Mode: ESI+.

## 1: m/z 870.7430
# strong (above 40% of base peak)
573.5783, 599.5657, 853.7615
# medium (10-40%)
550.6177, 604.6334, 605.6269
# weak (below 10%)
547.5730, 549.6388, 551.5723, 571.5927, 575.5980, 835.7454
Ion formula probably C55H98NO6+. What was isolated is the M+2 isotope of that ion. Eluted at 1619 s.

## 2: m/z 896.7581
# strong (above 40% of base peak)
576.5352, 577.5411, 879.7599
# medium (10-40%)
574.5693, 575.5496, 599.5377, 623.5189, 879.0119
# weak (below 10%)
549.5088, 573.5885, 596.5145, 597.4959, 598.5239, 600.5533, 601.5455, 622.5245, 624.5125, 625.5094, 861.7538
Ion formula probably C57H100NO6+. What was isolated is the M+2 isotope of that ion. Eluted at 1621 s.

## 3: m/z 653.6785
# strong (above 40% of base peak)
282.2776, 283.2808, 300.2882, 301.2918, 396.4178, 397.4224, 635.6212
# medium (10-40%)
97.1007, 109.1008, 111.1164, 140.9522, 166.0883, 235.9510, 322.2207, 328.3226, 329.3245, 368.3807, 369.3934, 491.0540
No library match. No confident formula. Low-mass fragments fit 111.1164 C8H15+, 109.1008 C8H13+, 97.1007 C7H13+. Eluted at 1623 s.

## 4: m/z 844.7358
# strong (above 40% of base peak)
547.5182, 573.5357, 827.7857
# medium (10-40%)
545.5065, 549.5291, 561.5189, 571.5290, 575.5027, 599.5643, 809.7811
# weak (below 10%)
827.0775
Ion formula C53H98NO6+; adduct and structure open. This scan alone may not settle the call. Eluted at 1624 s.

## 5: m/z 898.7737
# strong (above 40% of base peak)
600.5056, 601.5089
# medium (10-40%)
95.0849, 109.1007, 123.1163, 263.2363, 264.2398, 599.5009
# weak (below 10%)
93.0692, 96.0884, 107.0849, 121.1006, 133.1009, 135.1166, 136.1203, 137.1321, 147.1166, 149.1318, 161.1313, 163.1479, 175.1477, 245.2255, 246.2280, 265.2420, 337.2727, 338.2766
Ion formula C57H102NO6+; adduct and structure open. What was isolated is the M+2 isotope of that ion. Eluted at 1624 s.

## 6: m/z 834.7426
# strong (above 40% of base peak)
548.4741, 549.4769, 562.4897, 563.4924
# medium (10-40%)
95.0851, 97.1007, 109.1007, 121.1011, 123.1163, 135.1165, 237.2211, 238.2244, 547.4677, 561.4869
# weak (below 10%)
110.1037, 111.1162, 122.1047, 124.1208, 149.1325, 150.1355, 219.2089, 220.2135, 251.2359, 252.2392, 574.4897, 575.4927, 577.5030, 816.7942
Ion formula probably C52H98NO6+. What was isolated is the M+2 isotope of that ion. Eluted at 1626 s.

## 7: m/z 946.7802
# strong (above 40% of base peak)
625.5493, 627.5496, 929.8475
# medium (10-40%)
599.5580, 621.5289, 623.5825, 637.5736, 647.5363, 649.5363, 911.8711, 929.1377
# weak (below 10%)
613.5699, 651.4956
Ion formula probably C61H104NO6+. Eluted at 1627 s.

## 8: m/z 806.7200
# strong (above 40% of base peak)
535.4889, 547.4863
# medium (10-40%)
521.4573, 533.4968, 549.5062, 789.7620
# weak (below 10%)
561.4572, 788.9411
Ion formula probably C50H96NO6+. Eluted at 1628 s.

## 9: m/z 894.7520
# strong (above 40% of base peak)
549.5360 [C40H69+], 573.5580 [C39H73O2+], 575.5546 [C42H71+], 877.8337
# medium (10-40%)
597.5427 [C37H73O5+], 599.6016, 621.5624, 623.6974, 876.8684
# weak (below 10%)
311.2625, 313.3449 [C21H45O+], 547.5400, 595.4592, 609.5308, 629.5922, 859.8996
Ion formula probably C57H100NO6+. Class: Glycerolipids. Eluted at 1628 s.

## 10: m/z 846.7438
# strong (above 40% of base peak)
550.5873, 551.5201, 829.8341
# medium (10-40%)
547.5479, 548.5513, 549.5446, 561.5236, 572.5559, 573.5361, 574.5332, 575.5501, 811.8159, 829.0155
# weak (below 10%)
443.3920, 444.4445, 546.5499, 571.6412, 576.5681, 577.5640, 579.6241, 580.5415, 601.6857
Ion formula probably C53H98NO6+. What was isolated is the M+2 isotope of that ion. Eluted at 1629 s.

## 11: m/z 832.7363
# strong (above 40% of base peak)
547.5000, 561.5118 [C36H67NO3+•]
# medium (10-40%)
815.6736
# weak (below 10%)
533.4876, 535.5044 [C35H67O3+], 573.4826, 575.5110
Ion formula probably C52H98NO6+. Class: Glycerolipids. This scan alone may not settle the call. Eluted at 1630 s.

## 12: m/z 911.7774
# strong (above 40% of base peak)
132.1015 [C6H14NO2+]
# medium (10-40%)
102.1272 [C6H16N+], 109.1010 [C8H13+], 121.0997, 198.0087, 223.7832, 235.8145, 246.2426 [C14H32NO2+], 314.9538, 336.2760 [C20H36N2O2+•], 353.6595, 382.3433, 584.4636 [C37H62NO4+], 601.3092, 676.1747, 720.0387, 875.8331, 893.8823
# weak (below 10%)
94.1082, 96.9051, 111.9057, 117.9367, 183.7904, 206.8980, 212.1990, 476.4570, 478.2830, 596.4383
Ion formula probably C57H103N2O6+. This ion alone may not settle the call. Eluted at 1630 s.

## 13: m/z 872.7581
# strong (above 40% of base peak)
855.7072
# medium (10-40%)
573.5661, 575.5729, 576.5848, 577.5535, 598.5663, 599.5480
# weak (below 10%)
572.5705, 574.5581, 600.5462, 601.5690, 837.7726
Ion formula C55H100NO6+; adduct and structure open. What was isolated is the M+2 isotope of that ion. Eluted at 1632 s.

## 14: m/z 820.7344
# strong (above 40% of base peak)
549.4706 [C34H63NO4+•]
# medium (10-40%)
535.5430 [C36H71O2+], 547.5289, 561.5289, 803.7606
# weak (below 10%)
533.5304, 550.2135, 563.5541, 802.7872
Ion formula probably C51H98NO6+. This scan alone may not settle the call. Eluted at 1632 s.

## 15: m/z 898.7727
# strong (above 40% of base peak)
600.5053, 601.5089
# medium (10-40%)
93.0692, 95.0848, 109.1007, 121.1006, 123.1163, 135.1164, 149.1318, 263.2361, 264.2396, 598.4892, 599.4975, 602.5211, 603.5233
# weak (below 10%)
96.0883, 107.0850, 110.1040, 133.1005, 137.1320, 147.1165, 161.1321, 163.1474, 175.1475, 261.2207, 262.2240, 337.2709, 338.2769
Ion formula C57H102NO6+; adduct and structure open. What was isolated is the M+2 isotope of that ion. Eluted at 1633 s.

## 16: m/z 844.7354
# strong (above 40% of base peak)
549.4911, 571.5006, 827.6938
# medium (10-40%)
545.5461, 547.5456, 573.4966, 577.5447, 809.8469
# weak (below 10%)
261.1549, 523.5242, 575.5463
Ion formula probably C53H98NO6+. Eluted at 1634 s.

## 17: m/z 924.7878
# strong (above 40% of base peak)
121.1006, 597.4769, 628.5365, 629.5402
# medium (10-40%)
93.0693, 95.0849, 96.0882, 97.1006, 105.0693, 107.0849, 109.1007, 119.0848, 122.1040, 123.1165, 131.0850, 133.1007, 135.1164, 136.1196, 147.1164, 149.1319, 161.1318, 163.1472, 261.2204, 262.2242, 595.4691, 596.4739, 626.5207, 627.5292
Ion formula C59H104NO6+; adduct and structure open. What was isolated is the M+2 isotope of that ion. Eluted at 1636 s.

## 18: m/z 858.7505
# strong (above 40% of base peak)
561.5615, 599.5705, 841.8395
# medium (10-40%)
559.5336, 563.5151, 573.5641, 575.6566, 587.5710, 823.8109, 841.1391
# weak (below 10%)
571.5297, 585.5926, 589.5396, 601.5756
Ion formula probably C54H100NO6+. Eluted at 1638 s.

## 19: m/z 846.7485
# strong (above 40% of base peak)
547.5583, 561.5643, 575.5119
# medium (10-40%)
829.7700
Ion formula C53H100NO6+; adduct and structure open. This scan alone may not settle the call. Eluted at 1638 s.

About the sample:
Source given for the study: soil microbial community
Acquired on: LTQ Orbitrap Velos Pro
Preparation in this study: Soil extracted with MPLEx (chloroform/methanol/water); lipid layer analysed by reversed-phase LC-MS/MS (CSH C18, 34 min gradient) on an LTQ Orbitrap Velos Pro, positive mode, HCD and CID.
Sample metadata: treatment: dry soil, no rewetting; time: 0 min after wet-up; method: LC-MS/MS positive mode, reversed-phase lipidomics; material: arid grassland soil
Project: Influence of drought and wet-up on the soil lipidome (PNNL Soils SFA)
